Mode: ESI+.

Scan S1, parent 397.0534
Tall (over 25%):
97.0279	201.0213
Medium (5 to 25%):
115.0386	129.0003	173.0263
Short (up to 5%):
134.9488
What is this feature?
Small ions: 115.0386 C5H7O3+, 97.0279 C5H5O2+. Formula candidates: C21H14FO5S+ (score 0.13, explains 93%). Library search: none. Elutes at 302 s.

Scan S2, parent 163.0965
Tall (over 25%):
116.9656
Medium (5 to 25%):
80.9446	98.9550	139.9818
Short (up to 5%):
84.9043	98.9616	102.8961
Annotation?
Likely inorganic or metal-containing ion. Elutes at 303 s.

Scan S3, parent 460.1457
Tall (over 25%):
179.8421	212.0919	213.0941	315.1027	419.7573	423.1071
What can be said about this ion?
Ion formula probably C19H26NO12+. A better scan would help confirm this. Much of the strong signal is not assigned to this ion. Elutes at 312 s.

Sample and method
Organism or sample type: Sorghum bicolor
MS platform: Orbitrap Fusion
This injection: material: root; method: HSS T3 reversed-phase LC, positive ESI, Orbitrap Fusion; strain: accession PI56
Dataset: Sorghum Root Metabolomics
